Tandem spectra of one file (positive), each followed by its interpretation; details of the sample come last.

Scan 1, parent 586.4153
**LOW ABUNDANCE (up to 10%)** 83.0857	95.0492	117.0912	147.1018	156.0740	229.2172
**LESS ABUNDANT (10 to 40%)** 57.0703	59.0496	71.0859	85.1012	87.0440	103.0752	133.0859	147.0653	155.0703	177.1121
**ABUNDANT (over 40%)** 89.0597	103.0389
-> Tentatively CCCCCCCCCCOCCOCCOCCOCCOCCOCCOCCOCCOCC(=O)O or a related isomer (C28H56O11, [M+NH4]+). Likely class: Carboxylic acids and derivatives. Confidence 0.68. Observed at 6.1 min.
Structure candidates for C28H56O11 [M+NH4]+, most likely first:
- CCCCCCCCCCOCCOCCOCCOCCOCCOCCOCCOCCOCC(=O)O: 0.68
- none of these: 0.32
Peaks:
- m/z 57.0703 C4H9+
- m/z 59.0496 C3H7O+
- m/z 71.0859 C5H11+
- m/z 83.0857 C6H11+
- m/z 85.1012 C6H13+
- m/z 87.0440 C4H7O2+
- m/z 89.0597 C4H9O2+
- m/z 95.0492 C6H7O+
- m/z 103.0389 C4H7O3+
- m/z 103.0752 C5H11O2+
- m/z 117.0912 C6H13O2+
- m/z 133.0859 C6H13O3+
- m/z 147.0653 C6H11O4+
- m/z 147.1018 C7H15O3+
- m/z 155.0703 C8H11O3+
- m/z 177.1121 C8H17O4+
- m/z 229.2172 C14H29O2+

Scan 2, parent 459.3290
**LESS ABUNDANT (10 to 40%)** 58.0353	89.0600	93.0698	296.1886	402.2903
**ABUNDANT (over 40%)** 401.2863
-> Tentatively CCCCCCCCCCCOCCOCCOCCOCCOCCOCCO or a related isomer (C23H48O7, [M+Na]+). Another ion of the same compound would help confirm this. Confidence 0.54. Observed at 6.2 min.
Peaks:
- m/z 89.0600 C4H9O2+
- m/z 93.0698 C7H9+
- m/z 401.2863 C20H42NaO6+

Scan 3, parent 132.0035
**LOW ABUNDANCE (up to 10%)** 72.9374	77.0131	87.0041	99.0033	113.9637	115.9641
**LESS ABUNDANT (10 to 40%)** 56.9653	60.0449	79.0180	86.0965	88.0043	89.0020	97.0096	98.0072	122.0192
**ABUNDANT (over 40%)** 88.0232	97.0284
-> Unassigned. Observed at 4.3 min.

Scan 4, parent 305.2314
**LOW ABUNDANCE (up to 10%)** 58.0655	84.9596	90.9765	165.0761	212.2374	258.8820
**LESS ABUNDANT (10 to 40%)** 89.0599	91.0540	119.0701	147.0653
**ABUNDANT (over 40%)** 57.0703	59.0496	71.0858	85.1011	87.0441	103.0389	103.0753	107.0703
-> Tentative composition C16H33O5+. Confidence 0.62. Observed at 6.0 min.
Structure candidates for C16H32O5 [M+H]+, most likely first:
- 2-[2-(2-decoxyethoxy)ethoxy]acetic acid, CCCCCCCCCCOCCOCCOCC(=O)O (in silico): 0.15
- none of these: 0.85
Peaks:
- m/z 57.0703 C4H9+
- m/z 59.0496 C3H7O+
- m/z 71.0858 C5H11+
- m/z 85.1011 C6H13+
- m/z 87.0441 C4H7O2+
- m/z 89.0599 C4H9O2+
- m/z 91.0540 C7H7+
- m/z 103.0389 C4H7O3+
- m/z 103.0753 C5H11O2+
- m/z 107.0703 C4H11O3+
- m/z 119.0701 C5H11O3+
- m/z 147.0653 C6H11O4+
- m/z 165.0761 C6H13O5+

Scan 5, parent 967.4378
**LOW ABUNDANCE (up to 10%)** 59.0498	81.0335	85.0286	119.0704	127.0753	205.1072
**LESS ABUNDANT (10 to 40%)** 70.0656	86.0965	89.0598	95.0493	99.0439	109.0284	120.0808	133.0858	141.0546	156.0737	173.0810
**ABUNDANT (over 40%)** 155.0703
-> Fragments with one fitting formula: 120.0808 C8H10N+, 119.0704 C5H11O3+, 109.0284 C6H5O2+, 95.0493 C6H7O+, 89.0598 C4H9O2+, 86.0965 C5H12N+, 81.0335 C5H5O+, 70.0656 C4H8N+. Observed at 5.5 min.

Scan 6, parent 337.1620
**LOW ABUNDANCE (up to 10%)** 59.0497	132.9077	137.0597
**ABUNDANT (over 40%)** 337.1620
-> [M+Na]+ of C16H26O6; best candidate, uncertain: 2-[2-[2-[2-(2-phenoxyethoxy)ethoxy]ethoxy]ethoxy]ethanol, OCCOCCOCCOCCOCCOc1ccccc1. Another ion of the same compound would help confirm this. Confidence 0.66. Observed at 3.8 min.
Peaks:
- m/z 59.0497 C3H7O+
- m/z 137.0597 C8H9O2+
- m/z 337.1620 precursor

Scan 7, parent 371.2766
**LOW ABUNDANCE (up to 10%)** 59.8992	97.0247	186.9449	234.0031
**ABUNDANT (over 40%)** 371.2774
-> Composition C19H40NaO5+; not identified further. Another ion of the same compound would help confirm this. Observed at 6.2 min.

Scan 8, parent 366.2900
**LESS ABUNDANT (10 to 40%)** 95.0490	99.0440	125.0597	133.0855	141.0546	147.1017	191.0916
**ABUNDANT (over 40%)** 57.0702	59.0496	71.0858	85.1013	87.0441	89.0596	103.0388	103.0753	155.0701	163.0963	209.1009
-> Fragments with one fitting formula: 147.1017 C7H15O3+, 103.0388 C4H7O3+, 89.0596 C4H9O2+, 87.0441 C4H7O2+, 85.1013 C6H13+, 71.0858 C5H11+, 59.0496 C3H7O+, 57.0702 C4H9+. Observed at 6.0 min.

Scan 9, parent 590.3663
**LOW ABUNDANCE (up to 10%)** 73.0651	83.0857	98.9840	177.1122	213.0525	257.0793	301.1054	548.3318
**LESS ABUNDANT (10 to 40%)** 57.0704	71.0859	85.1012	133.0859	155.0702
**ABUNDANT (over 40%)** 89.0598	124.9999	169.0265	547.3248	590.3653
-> Formula candidates: C26H57NO11P+ (score 0.69, explains 96%); C31H53NNaO8+ (score 0.19, explains 96%). The first would be C26H56NO11P as [M+H]+. If C26H57NO11P+: fragments: 547.3248 C24H52O11P+, 301.1054 C10H22O8P+, 257.0793 C8H18O7P+, 213.0525 C6H14O6P+, 177.1122 C8H17O4+, 169.0265 C4H10O5P+, 155.0702 C8H11O3+, 133.0859 C6H13O3+, 124.9999 C2H6O4P+, 98.9840 H4O4P+, 89.0598 C4H9O2+, 85.1012 C6H13+, 83.0857 C6H11+, 73.0651 C4H9O+, 71.0859 C5H11+, 57.0704 C4H9+. Observed at 5.2 min.

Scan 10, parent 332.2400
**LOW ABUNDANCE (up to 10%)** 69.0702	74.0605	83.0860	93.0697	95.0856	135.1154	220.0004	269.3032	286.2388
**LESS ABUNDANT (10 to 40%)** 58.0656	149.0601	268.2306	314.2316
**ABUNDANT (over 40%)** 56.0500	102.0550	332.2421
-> Fragments with one fitting formula: 102.0550 C4H8NO2+, 95.0856 C7H11+, 93.0697 C7H9+, 83.0860 C6H11+, 74.0605 C3H8NO+, 69.0702 C5H9+, 58.0656 C3H8N+, 56.0500 C3H6N+. Observed at 4.3 min.

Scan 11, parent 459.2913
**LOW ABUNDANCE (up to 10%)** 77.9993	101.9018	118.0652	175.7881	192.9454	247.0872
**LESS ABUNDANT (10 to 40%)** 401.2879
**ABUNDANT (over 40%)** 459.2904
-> Tentative composition C22H44NaO8+. This scan alone may not settle the call. Confidence 0.83. Observed at 6.1 min.

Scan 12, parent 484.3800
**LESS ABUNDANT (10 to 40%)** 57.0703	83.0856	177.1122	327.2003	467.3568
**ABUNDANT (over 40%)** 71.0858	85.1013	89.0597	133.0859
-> Fragments with one fitting formula: 89.0597 C4H9O2+, 85.1013 C6H13+, 83.0856 C6H11+, 71.0858 C5H11+, 57.0703 C4H9+. Observed at 5.8 min.

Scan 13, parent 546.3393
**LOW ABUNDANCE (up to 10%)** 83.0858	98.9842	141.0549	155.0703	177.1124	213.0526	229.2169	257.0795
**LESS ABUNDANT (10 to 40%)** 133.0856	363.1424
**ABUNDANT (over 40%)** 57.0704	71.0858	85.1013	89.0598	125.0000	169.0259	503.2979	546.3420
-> Fragments with one fitting formula: 141.0549 C7H9O3+, 89.0598 C4H9O2+, 85.1013 C6H13+, 83.0858 C6H11+, 71.0858 C5H11+, 57.0704 C4H9+. Formula candidates: C24H53NO10P+ (score 0.10, explains 95%). Observed at 5.1 min.

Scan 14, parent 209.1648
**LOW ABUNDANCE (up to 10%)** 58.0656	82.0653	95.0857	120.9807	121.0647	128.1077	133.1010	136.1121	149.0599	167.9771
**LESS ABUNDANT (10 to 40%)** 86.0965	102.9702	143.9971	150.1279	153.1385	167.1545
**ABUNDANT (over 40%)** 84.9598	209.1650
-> Ion C12H21N2O+, likely [M+H]+ of C12H20N2O; structure open. Confidence 0.88. Observed at 3.9 min.
Peaks:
- m/z 58.0656 C3H8N+
- m/z 82.0653 C5H8N+
- m/z 86.0965 C5H12N+
- m/z 95.0857 C7H11+
- m/z 121.0647 C8H9O+
- m/z 128.1077 C7H14NO+
- m/z 133.1010 C10H13+
- m/z 136.1121 C9H14N+
- m/z 150.1279 C10H16N+
- m/z 153.1385 C9H17N2+
- m/z 167.1545 C10H19N2+
- m/z 209.1650 precursor

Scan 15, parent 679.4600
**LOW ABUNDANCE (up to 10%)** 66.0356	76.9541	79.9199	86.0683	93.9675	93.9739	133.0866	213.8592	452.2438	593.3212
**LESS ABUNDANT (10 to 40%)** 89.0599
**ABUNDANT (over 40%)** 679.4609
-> Composition C33H68NaO12+; not identified further. Another ion of the same compound would help confirm this. Observed at 6.5 min.

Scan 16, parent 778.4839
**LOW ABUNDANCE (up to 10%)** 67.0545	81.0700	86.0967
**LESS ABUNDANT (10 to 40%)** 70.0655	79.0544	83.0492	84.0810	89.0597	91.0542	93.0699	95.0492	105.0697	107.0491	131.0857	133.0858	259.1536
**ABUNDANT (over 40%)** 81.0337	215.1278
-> Tentative composition C35H72NO17+. Confidence 0.76. Observed at 4.2 min.
Peaks:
- m/z 67.0545 C5H7+
- m/z 79.0544 C6H7+
- m/z 81.0337 C5H5O+
- m/z 81.0700 C6H9+
- m/z 83.0492 C5H7O+
- m/z 89.0597 C4H9O2+
- m/z 91.0542 C7H7+
- m/z 93.0699 C7H9+
- m/z 95.0492 C6H7O+
- m/z 105.0697 C8H9+
- m/z 107.0491 C7H7O+
- m/z 131.0857 C10H11+
- m/z 133.0858 C6H13O3+
- m/z 215.1278 C11H19O4+
- m/z 259.1536 C13H23O5+

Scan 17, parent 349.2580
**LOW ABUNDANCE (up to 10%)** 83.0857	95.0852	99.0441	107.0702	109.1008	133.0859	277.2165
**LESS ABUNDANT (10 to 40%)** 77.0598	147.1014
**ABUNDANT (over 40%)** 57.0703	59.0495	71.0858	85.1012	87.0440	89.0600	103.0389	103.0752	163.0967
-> Likely magnesium adduct ion: MgC18H35N3O2+. Confidence 0.54. Observed at 6.1 min.

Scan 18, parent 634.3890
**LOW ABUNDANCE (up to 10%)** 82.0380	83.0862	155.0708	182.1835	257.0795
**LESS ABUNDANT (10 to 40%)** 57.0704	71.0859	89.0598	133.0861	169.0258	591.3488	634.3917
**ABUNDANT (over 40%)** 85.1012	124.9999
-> Fragments with one fitting formula: 155.0708 C8H11O3+, 133.0861 C6H13O3+, 89.0598 C4H9O2+, 85.1012 C6H13+, 83.0862 C6H11+, 71.0859 C5H11+, 57.0704 C4H9+. Observed at 5.1 min.

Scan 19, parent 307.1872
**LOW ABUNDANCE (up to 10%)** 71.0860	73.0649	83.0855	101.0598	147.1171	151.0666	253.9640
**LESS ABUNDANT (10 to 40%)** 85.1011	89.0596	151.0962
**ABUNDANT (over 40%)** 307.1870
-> Fragments with one fitting formula: 101.0598 C5H9O2+, 89.0596 C4H9O2+, 85.1011 C6H13+, 83.0855 C6H11+, 73.0649 C4H9O+, 71.0860 C5H11+. Formula candidates: C13H27N2O6+ (score 0.25, explains 85%). Observed at 5.7 min.

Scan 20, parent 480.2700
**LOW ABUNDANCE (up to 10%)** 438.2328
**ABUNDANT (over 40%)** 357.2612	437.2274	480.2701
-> Formula candidates: C24H38N3O7+ (score 0.11, explains 63%). Observed at 4.9 min.

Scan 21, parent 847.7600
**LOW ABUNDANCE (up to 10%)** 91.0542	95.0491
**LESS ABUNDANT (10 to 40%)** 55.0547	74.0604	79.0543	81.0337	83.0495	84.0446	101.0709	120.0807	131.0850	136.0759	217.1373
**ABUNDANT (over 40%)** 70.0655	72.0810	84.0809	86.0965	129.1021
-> Fragments with one fitting formula: 136.0759 C8H10NO+, 131.0850 C10H11+, 120.0807 C8H10N+, 101.0709 C4H9N2O+, 91.0542 C7H7+, 86.0965 C5H12N+, 84.0809 C5H10N+, 84.0446 C4H6NO+, 83.0495 C5H7O+, 81.0337 C5H5O+, 79.0543 C6H7+, 74.0604 C3H8NO+, 72.0810 C4H10N+, 70.0655 C4H8N+, 55.0547 C4H7+. Observed at 3.9 min.

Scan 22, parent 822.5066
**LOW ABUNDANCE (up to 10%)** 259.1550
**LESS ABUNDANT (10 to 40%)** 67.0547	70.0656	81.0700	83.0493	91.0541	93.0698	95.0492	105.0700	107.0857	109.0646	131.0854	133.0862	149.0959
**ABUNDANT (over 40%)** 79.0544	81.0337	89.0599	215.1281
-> Fragments with one fitting formula: 133.0862 C6H13O3+, 131.0854 C10H11+, 107.0857 C8H11+, 105.0700 C8H9+, 95.0492 C6H7O+, 93.0698 C7H9+, 91.0541 C7H7+, 89.0599 C4H9O2+, 83.0493 C5H7O+, 81.0700 C6H9+, 81.0337 C5H5O+, 79.0544 C6H7+, 70.0656 C4H8N+, 67.0547 C5H7+. Observed at 4.3 min.

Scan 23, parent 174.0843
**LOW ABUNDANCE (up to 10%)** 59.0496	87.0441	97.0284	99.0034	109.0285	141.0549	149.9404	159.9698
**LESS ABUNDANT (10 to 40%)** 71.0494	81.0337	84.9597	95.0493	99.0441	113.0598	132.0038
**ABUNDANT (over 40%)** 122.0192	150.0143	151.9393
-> Not annotated. Observed at 6.3 min.

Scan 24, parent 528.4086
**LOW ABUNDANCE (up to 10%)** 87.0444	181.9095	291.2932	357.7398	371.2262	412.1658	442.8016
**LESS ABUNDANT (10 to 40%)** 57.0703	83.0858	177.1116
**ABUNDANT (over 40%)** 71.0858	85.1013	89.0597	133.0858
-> Tentatively CCCCCCCCCCOCCOCCOCCOCCOCCOCCOCCOCCO or a related isomer (C26H54O9, [M+NH4]+). Likely class: Organooxygen compounds. Confidence 0.70. Observed at 5.8 min.
Structure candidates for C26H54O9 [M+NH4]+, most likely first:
- CCCCCCCCCCOCCOCCOCCOCCOCCOCCOCCOCCO: 0.70
- none of these: 0.30
Peaks:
- m/z 57.0703 C4H9+
- m/z 71.0858 C5H11+
- m/z 83.0858 C6H11+
- m/z 85.1013 C6H13+
- m/z 87.0444 C4H7O2+
- m/z 89.0597 C4H9O2+
- m/z 133.0858 C6H13O3+
- m/z 177.1116 C8H17O4+
- m/z 371.2262 C16H35O9+

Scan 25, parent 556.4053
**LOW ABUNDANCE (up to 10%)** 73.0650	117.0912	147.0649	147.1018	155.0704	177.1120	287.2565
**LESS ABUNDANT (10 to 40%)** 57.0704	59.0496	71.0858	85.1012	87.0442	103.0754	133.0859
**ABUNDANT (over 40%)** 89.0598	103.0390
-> [M+NH4]+ of C27H54O10; probably CCCCCCCCCCCOCCOCCOCCOCCOCCOCCOCCOCC(=O)O or a near isomer. Likely class: Carboxylic acids and derivatives. Confidence 0.75. Observed at 6.6 min.
Structure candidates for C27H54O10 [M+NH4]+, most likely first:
- CCCCCCCCCCCOCCOCCOCCOCCOCCOCCOCCOCC(=O)O: 0.75
- none of these: 0.25
Peaks:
- m/z 57.0704 C4H9+
- m/z 59.0496 C3H7O+
- m/z 71.0858 C5H11+
- m/z 73.0650 C4H9O+
- m/z 85.1012 C6H13+
- m/z 87.0442 C4H7O2+
- m/z 89.0598 C4H9O2+
- m/z 103.0390 C4H7O3+
- m/z 103.0754 C5H11O2+
- m/z 117.0912 C6H13O2+
- m/z 133.0859 C6H13O3+
- m/z 147.0649 C6H11O4+
- m/z 147.1018 C7H15O3+
- m/z 155.0704 C8H11O3+
- m/z 177.1120 C8H17O4+

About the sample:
Sample origin: Homo sapiens
Instrument: Q Exactive
Study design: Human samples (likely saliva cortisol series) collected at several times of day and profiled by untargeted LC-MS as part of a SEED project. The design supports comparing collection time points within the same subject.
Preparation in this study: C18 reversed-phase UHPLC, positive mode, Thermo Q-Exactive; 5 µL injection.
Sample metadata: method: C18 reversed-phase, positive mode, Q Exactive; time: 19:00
Dataset: SEED - - part 1 Jan 2018
Repository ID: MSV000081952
